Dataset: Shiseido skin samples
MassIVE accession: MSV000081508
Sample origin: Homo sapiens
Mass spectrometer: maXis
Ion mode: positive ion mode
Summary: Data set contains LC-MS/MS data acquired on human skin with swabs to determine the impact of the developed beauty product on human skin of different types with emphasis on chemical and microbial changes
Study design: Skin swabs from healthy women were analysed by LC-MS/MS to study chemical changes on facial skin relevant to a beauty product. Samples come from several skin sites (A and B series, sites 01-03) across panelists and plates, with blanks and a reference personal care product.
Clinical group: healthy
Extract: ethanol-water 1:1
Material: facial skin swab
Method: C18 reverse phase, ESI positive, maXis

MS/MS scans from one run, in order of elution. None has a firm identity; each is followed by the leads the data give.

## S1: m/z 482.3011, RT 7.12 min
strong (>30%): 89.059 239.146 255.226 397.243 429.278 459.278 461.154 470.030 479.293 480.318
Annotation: Fragments with one fitting formula: 89.059 C4H9O2+.

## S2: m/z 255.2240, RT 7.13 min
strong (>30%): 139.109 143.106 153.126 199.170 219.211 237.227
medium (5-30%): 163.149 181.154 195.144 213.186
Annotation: Unassigned.

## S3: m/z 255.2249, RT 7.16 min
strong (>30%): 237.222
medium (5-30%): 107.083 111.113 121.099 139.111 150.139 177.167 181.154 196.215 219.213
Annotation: Unknown.

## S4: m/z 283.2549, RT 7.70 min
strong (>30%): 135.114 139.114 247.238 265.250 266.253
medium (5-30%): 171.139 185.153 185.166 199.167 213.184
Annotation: No confident match or formula.

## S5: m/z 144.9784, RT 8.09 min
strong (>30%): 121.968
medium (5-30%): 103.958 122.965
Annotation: Reads as inorganic or metal-containing ion. A better scan would help confirm this.

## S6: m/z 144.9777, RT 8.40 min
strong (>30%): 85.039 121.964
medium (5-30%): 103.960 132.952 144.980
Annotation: Reads as inorganic or metal-containing ion. A better scan would help confirm this.

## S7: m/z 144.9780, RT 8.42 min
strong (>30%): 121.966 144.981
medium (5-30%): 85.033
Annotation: Reads as inorganic or metal-containing ion. A better scan would help confirm this.

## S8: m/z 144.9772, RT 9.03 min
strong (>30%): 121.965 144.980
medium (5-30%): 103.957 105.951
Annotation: Reads as inorganic or metal-containing ion.

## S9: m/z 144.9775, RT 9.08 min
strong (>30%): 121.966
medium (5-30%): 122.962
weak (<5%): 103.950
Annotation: Reads as inorganic or metal-containing ion. A better scan would help confirm this.

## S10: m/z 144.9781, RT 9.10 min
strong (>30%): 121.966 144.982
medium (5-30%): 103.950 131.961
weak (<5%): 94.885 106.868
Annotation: Reads as inorganic or metal-containing ion.

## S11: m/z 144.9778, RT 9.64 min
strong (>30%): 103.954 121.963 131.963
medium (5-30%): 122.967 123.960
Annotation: Reads as inorganic or metal-containing ion. A better scan would help confirm this.

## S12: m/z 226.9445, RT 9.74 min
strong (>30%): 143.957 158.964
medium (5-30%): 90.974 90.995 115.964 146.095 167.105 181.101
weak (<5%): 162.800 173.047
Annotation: Reads as inorganic or metal-containing ion. A better scan would help confirm this.

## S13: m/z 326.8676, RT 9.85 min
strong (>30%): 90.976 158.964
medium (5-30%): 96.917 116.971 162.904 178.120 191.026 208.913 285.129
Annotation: Reads as inorganic or metal-containing ion. A better scan would help confirm this.

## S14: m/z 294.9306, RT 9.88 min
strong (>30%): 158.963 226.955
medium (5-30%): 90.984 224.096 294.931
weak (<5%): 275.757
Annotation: Reads as inorganic or metal-containing ion.

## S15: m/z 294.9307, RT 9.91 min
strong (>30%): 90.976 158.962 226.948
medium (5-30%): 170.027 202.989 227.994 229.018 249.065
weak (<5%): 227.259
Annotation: Reads as inorganic or metal-containing ion.

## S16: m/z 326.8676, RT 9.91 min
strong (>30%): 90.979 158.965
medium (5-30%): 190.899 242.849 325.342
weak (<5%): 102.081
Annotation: Reads as inorganic or metal-containing ion. A better scan would help confirm this.

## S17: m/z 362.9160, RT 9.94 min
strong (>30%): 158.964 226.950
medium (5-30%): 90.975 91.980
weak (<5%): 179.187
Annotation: Reads as inorganic or metal-containing ion.
